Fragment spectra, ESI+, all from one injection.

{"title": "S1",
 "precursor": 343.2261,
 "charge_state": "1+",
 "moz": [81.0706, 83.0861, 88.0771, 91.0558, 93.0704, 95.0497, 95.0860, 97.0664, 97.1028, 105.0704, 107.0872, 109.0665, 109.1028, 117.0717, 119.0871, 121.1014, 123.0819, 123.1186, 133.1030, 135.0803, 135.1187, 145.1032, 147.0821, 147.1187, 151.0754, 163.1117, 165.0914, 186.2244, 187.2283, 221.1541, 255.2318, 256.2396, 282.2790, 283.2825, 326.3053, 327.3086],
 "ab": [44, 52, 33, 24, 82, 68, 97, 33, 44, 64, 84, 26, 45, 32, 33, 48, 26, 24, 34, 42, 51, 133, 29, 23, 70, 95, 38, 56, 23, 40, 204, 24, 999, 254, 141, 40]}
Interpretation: The ion is C22H31O3+. This scan alone may not settle the call. Some main peaks are unassigned, so the spectrum may be mixed. Observed at 5.1 min.

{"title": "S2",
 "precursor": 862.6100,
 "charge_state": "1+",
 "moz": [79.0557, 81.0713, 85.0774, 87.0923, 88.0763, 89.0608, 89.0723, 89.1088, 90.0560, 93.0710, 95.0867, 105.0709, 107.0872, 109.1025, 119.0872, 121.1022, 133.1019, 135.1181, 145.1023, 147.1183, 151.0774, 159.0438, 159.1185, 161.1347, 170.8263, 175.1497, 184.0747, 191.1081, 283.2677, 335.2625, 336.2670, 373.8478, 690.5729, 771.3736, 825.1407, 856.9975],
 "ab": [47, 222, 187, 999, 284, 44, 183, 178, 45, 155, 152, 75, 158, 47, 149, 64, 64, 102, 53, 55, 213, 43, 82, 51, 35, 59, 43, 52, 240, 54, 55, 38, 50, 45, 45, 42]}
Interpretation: Small ions: 133.1019 C10H13+, 121.1022 C9H13+, 105.0709 C8H9+, 88.0763 C4H10NO+, 87.0923 C4H11N2+. Observed at 6.3 min.

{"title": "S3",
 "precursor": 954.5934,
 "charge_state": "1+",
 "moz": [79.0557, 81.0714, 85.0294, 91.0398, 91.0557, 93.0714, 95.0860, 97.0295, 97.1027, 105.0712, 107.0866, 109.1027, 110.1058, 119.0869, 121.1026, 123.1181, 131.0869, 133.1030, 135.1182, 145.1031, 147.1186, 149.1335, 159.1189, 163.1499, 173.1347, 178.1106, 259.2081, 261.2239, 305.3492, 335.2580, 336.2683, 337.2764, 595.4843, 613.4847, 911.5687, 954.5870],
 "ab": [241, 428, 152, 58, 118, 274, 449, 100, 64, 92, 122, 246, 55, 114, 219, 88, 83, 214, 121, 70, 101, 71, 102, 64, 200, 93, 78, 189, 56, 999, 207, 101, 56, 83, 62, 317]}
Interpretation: Small ions: 149.1335 C11H17+, 107.0866 C8H11+, 95.0860 C7H11+, 91.0398 C3H7O3+, 85.0294 C4H5O2+. Observed at 6.5 min.

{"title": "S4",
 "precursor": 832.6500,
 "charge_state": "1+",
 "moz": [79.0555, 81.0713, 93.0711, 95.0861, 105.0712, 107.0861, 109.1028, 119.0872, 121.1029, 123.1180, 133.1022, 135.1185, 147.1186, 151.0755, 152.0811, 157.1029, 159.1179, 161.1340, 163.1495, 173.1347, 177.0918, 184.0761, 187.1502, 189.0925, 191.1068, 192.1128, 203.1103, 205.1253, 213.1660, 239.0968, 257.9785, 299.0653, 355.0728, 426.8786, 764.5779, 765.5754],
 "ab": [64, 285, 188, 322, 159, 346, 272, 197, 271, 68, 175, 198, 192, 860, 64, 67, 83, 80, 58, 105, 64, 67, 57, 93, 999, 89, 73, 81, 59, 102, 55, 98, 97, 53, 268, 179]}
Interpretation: Small ions: 159.1179 C12H15+, 133.1022 C10H13+, 107.0861 C8H11+, 95.0861 C7H11+. Observed at 6.8 min.

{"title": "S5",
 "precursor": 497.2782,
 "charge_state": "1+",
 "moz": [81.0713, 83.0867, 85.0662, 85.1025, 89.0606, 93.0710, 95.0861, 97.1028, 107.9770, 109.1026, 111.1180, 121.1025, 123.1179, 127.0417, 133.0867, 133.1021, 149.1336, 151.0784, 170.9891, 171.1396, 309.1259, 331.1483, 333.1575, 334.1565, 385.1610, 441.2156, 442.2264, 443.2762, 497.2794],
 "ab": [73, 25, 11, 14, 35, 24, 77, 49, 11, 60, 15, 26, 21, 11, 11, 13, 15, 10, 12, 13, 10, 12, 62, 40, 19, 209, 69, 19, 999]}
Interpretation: Losses from the precursor: C4H8 to 441.2156. Likely formula C28H43O4P ([M+Na]+, ion C28H43NaO4P+). Class: Organic phosphoric acids and derivatives. Another ion of the same compound would help confirm this. Observed at 6.1 min.

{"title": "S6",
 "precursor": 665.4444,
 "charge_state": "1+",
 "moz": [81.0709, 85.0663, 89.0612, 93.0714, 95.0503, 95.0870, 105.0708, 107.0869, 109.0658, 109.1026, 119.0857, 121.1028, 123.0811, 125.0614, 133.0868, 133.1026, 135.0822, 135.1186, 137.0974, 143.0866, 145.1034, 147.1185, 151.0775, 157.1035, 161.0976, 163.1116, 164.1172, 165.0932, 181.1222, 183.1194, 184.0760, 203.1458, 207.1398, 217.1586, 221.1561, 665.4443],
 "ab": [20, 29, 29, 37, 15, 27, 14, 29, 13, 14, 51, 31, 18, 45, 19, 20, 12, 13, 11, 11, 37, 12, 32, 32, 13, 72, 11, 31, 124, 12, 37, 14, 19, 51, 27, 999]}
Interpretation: The ion is C32H66NaO12+. Another ion of the same compound would help confirm this. Observed at 5.2 min.

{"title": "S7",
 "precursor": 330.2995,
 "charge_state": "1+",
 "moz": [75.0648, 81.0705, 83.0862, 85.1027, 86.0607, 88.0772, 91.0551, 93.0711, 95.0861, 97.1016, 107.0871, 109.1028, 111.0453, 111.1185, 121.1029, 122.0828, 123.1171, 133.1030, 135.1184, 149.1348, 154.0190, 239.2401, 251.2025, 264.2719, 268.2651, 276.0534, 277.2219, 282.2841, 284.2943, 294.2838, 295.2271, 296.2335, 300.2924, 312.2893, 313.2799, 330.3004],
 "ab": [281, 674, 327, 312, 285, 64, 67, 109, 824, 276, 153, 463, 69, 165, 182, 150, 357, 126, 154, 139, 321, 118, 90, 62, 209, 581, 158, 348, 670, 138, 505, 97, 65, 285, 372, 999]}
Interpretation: Losses from the precursor: H2O to 312.2893, CH2O2 to 284.2943. Peaks explained: 284.2943 C18H38NO+, 95.0861 C7H11+, 81.0705 C6H9+. The ion is C19H40NO3+. Observed at 5.1 min.

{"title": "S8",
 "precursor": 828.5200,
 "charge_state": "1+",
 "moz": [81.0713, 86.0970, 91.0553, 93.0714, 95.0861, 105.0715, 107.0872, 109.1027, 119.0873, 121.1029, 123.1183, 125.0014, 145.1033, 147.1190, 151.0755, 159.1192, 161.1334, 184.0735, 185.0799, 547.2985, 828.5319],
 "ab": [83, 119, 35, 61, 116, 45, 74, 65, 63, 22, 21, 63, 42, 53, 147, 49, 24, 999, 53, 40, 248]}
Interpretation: Small ions: 95.0861 C7H11+, 86.0970 C5H12N+. Observed at 6.5 min.

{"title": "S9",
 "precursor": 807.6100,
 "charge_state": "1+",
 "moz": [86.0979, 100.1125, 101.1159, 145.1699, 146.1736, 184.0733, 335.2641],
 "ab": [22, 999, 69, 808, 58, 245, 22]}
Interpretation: Small ions: 145.1699 C8H21N2+, 100.1125 C6H14N+. Observed at 6.0 min.

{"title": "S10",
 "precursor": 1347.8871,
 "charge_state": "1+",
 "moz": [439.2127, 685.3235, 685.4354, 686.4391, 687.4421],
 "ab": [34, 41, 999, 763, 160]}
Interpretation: The ion is C84H126NaO8P2+. Another ion of the same compound would help confirm this. Some main peaks are unassigned, so the spectrum may be mixed. Observed at 6.0 min.

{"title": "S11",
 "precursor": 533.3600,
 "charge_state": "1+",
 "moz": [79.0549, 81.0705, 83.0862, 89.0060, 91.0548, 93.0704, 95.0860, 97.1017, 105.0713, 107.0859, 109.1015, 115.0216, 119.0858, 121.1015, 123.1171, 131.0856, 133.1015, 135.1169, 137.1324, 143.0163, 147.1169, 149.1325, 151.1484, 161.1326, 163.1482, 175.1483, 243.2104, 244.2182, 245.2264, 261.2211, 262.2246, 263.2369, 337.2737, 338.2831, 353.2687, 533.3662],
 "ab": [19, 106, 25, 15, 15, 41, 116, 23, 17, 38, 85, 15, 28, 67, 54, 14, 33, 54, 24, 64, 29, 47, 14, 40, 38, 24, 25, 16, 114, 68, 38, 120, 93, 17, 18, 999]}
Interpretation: Small ions: 123.1171 C9H15+, 121.1015 C9H13+, 109.1015 C8H13+, 95.0860 C7H11+, 81.0705 C6H9+. Ranked ion formulas (unconfirmed): C30H49N2O6+ (score 0.24, explains 95%). Observed at 5.2 min.

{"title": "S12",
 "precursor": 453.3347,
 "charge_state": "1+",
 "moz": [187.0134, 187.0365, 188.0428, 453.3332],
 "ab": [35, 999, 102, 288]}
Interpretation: Tentative composition C28H46NaO3+. Observed at 6.7 min.
Structure candidates for C28H46O3 [M+Na]+, most likely first: Cc1cc(O)c(C=O)c2c1OC(C)(CCCC(C)CCCC(C)CCCC(C)C)CC2 (0.18); CC1=C(C)C2=C(CCC(C)(CCCC(C)CCCC(C)CCCC(C)C)O2)C(=O)C1=O (0.10); Cc1c(O)cc2c(c1C=O)OC(C)(CCCC(C)CCCC(C)CCCC(C)C)CC2 (0.07); CC(=CCC1=C(O)C(C)=C(C)C(=O)C1=O)CCCC(C)CCCC(C)CCCC(C)C (0.06); CC(=O)c1c(O)ccc2c1OC(C)(CCCC(C)CCCC(C)CCCC(C)C)CC2 (0.05); something else (0.54)

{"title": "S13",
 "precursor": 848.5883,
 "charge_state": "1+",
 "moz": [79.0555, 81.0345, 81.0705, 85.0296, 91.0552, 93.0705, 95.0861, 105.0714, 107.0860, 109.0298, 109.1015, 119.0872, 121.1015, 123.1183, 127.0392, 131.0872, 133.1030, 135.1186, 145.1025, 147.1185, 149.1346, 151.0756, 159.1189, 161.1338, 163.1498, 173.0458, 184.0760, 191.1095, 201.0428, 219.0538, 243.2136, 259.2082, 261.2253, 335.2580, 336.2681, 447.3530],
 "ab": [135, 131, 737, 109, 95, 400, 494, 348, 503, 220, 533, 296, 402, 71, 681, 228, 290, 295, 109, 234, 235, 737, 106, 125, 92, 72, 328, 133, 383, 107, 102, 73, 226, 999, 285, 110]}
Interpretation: Small ions: 121.1015 C9H13+, 109.1015 C8H13+, 107.0860 C8H11+, 95.0861 C7H11+, 81.0705 C6H9+. Observed at 6.3 min.

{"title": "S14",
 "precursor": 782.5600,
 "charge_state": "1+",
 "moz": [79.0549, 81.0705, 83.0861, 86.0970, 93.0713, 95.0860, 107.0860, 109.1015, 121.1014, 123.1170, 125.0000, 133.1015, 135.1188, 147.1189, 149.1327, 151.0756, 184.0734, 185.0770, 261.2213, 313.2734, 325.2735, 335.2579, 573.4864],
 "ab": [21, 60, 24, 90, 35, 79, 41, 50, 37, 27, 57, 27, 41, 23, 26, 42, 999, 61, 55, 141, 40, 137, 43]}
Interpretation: Small ions: 95.0860 C7H11+, 86.0970 C5H12N+, 81.0705 C6H9+. Observed at 6.6 min.

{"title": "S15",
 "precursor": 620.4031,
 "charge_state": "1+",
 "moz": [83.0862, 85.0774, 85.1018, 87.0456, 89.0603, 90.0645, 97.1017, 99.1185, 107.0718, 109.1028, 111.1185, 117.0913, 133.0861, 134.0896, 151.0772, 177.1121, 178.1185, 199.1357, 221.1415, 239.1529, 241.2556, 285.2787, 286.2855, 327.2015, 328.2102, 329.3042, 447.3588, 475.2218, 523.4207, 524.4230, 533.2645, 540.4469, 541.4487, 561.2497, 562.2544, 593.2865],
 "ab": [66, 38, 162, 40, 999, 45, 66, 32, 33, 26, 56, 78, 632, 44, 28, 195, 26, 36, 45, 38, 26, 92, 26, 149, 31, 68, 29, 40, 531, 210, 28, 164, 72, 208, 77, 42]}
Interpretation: Losses from the precursor: SO3 to 540.4469. Fragment formulas: 523.4207 C28H59O8+, 327.2015 C14H31O8+, 177.1121 C8H17O4+, 133.0861 C6H13O3+, 89.0603 C4H9O2+, 85.1018 C6H13+. Likely CCCCCCCCCCCCCCOCCOCCOCCOCCOCCOCCOCCOS(=O)(=O)O or a close isomer (C28H58O11S, [M+NH4]+). Class: Organic sulfuric acids and derivatives. Observed at 5.8 min.
Structure candidates for C28H58O11S [M+NH4]+, most likely first: CCCCCCCCCCCCCCOCCOCCOCCOCCOCCOCCOCCOS(=O)(=O)O (0.70); something else (0.30)

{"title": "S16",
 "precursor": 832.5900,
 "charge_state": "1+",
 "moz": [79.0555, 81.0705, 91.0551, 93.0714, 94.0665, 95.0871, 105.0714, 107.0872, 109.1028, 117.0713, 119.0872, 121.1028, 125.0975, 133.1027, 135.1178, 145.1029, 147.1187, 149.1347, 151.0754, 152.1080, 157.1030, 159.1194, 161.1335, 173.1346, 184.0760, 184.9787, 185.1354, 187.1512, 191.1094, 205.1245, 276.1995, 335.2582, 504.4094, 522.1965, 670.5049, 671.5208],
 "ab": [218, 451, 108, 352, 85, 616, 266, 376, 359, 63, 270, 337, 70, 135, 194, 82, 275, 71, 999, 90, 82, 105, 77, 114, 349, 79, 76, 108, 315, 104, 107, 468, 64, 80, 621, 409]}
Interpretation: Small ions: 161.1335 C12H17+, 152.1080 C9H14NO+, 135.1178 C10H15+, 91.0551 C7H7+, 81.0705 C6H9+. Observed at 6.3 min.

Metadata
Organism: Zea mays
Acquired on: Q-Exactive
Health: infected
Method: Q-Exactive LC-MS/MS
Data set: 3D-Maize I
Tags: Maize, Metabolomics, LC-MS/MS
